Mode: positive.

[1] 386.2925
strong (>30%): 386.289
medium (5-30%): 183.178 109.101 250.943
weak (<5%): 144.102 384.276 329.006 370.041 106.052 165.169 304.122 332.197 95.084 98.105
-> Tentative composition C21H40NO5+. A better scan would help confirm this. It comes off at 286 s.

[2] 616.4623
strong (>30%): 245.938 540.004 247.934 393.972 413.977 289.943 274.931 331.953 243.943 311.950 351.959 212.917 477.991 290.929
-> Tentative composition C30H66NO11+. A better scan would help confirm this. Much of the strong signal is not assigned to this ion. It comes off at 292 s.

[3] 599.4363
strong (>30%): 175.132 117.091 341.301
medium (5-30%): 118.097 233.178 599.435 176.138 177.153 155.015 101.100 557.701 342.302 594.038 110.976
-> [M+H]+ of C30H62O11; best candidate, uncertain: PPG (10), CC(O)COC(C)COC(C)COC(C)COC(C)COC(C)COC(C)COC(C)COC(C)COC(C)CO. Class: Organooxygen compounds. Confidence 0.50. It comes off at 293 s.
Chance of each structure for C30H62O11 [M+H]+: PPG (10), CC(O)COC(C)COC(C)COC(C)COC(C)COC(C)COC(C)COC(C)COC(C)COC(C)CO (50%); CC(O)COC(C)COC(C)COC(C)COC(C)COCC(C)OCC(C)OCC(C)OCC(C)OCC(C)O (20%); none of these (30%)
Fragment ions: 599.435 precursor; 175.132 C9H19O3+; 117.091 C6H13O2+

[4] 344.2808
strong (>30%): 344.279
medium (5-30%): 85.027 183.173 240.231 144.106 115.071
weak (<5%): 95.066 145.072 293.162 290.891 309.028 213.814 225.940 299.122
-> Tentative composition C19H38NO4+. It comes off at 297 s.

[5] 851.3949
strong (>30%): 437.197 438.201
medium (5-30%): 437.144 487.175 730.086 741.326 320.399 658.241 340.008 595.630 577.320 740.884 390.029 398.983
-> Tentative composition C48H60NaO12+. A better scan would help confirm this. Confidence 0.77. It comes off at 304 s.
Chance of each structure for C24H30O6 [2M+Na]+: Eplerenone, COC(=O)C1CC2=CC(=O)CCC2(C)C23OC2CC2(C)C(CCC24CCC(=O)O4)C13 (30%); none of these (70%)
Fragment ions: 438.201 C24H31NaO6+•; 437.197 C26H29O6+

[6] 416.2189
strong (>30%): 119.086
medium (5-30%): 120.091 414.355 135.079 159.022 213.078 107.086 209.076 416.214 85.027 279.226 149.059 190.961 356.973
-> Low-mass fragments fit 119.086 C9H11+, 107.086 C8H11+. Formula: undetermined. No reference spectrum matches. It comes off at 305 s.

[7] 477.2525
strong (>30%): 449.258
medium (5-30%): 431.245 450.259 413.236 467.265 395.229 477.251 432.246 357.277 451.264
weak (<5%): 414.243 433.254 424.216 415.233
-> Losses from the precursor: CO to 449.258, CH2O2 + H2O to 413.236. Ranked ion formulas (unconfirmed): C24H37N4O4S+, score 0.11. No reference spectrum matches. It comes off at 312 s.

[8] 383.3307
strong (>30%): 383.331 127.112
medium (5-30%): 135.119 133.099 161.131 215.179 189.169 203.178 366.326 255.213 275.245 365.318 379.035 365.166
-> Tentative composition C27H43O+. It comes off at 317 s.

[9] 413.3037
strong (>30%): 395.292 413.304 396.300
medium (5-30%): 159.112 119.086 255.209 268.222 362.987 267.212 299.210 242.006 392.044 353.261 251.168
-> Composition C27H41O3+; not identified further. A better scan would help confirm this. It comes off at 321 s.

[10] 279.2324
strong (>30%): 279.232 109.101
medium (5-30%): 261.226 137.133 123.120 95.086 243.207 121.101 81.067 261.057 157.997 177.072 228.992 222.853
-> Composition C18H31O2+; not identified further. It comes off at 338 s.

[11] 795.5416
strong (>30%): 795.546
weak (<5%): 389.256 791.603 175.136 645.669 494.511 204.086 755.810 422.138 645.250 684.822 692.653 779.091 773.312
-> Tentative composition C39H80NaO14+. Another ion of the same compound would help confirm this. It comes off at 342 s.

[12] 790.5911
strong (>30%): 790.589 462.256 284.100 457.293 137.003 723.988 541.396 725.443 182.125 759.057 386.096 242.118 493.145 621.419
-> Tentative composition C39H84NO14+. Another ion of the same compound would help confirm this. Much of the strong signal is not assigned to this ion. It comes off at 343 s.

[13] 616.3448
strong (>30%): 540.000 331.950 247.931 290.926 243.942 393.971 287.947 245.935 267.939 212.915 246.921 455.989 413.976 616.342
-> Composition C27H55NO12P+; not identified further. A better scan would help confirm this. Much of the strong signal is not assigned to this ion. It comes off at 344 s.

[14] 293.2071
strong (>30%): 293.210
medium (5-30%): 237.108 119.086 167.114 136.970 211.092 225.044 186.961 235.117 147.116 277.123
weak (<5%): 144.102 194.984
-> Tentative composition C16H30NaO3+. Another ion of the same compound would help confirm this. It comes off at 350 s.

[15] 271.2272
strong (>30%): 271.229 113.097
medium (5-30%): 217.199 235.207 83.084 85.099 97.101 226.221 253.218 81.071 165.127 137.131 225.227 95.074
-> Losses from the precursor: H2O to 253.218, 2 H2O to 235.207. Low-mass fragments fit 113.097 C7H13O+, 97.101 C7H13+, 81.071 C6H9+. Formula: undetermined. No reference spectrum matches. It comes off at 351 s.

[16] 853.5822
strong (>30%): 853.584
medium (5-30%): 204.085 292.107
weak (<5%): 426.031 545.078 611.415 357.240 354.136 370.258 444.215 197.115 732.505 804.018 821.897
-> Tentative composition C42H86NaO15+. Another ion of the same compound would help confirm this. It comes off at 356 s.

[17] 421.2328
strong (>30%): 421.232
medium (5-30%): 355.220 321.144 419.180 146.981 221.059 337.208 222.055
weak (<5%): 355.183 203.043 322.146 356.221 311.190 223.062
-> Composition C18H39NaO7P+; not identified further. A better scan would help confirm this. It comes off at 358 s.

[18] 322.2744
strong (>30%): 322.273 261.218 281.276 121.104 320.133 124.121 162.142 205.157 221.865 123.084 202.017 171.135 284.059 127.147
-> Tentative composition C20H36NO2+. It comes off at 361 s.

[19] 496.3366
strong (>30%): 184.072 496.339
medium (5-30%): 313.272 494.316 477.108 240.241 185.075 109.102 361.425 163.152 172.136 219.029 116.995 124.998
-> Composition C24H51NO7P+; not identified further. A better scan would help confirm this. Confidence 0.95. It comes off at 361 s.
Fragment ions: 496.339 precursor; 184.072 C9H12O4+•

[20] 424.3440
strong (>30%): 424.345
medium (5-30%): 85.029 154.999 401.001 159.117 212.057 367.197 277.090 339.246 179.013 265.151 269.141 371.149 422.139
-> Tentative composition C25H46NO4+. A better scan would help confirm this. It comes off at 363 s.

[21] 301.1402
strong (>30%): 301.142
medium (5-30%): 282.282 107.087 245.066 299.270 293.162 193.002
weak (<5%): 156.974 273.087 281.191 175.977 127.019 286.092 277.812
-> Tentative composition C16H22NaO4+. A better scan would help confirm this. It comes off at 365 s.

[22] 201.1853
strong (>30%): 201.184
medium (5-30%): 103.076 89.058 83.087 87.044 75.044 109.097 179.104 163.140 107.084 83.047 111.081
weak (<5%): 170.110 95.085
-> Composition C12H25O2+; not identified further. It comes off at 368 s.

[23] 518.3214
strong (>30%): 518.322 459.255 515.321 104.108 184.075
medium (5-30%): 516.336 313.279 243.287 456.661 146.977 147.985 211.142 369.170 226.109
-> Tentative composition C24H50NNaO7P+. It comes off at 370 s.

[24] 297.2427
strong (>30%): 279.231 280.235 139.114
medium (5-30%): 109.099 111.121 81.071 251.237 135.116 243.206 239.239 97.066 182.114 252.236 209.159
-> Composition C18H33O3+; not identified further. Much of the strong signal is not assigned to this ion. It comes off at 374 s.

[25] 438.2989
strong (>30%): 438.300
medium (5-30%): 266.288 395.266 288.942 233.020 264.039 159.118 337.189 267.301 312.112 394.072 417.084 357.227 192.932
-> Composition C21H45NO6P+; not identified further. A better scan would help confirm this. It comes off at 378 s.

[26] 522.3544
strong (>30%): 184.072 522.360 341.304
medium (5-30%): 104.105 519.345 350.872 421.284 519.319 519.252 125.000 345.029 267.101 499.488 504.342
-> Composition C26H53NO7P+; not identified further. It comes off at 378 s.

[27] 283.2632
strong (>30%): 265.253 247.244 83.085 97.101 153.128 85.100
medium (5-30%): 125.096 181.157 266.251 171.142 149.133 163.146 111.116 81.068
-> Composition C18H35O2+; not identified further. A better scan would help confirm this. It comes off at 378 s.

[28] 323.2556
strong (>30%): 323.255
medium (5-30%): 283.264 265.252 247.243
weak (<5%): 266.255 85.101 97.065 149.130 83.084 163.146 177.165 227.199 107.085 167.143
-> Tentative composition C18H36NaO3+. Confidence 0.85. It comes off at 380 s.
Fragment ions: 323.255 precursor; 283.264 C18H35O2+ (HNaO lost); 265.252 C18H33O+ (H3NaO2 lost); 247.243 C18H31+ (H5NaO3 lost); 177.165 C13H21+ (C5H15NaO3 lost); 167.143 C11H19O+ (C7H17NaO2 lost); 107.085 C8H11+; 97.065 C6H9O+; 85.101 C6H13+

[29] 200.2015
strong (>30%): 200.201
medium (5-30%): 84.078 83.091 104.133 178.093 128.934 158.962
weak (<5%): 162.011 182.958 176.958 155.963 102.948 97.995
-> Tentative composition C12H26NO+. A better scan would help confirm this. It comes off at 387 s.

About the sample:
Organism: Homo sapiens
Acquired on: impact
Study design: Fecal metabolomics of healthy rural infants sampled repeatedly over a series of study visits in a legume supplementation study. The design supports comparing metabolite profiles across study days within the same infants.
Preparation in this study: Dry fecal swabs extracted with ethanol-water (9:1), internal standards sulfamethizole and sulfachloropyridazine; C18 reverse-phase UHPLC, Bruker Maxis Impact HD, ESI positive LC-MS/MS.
Clinical group: healthy
Extract: ethanol-water (9:1)
Material: feces
Method: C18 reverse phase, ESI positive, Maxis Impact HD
Time: day 0
Study: Malawi Legume Study
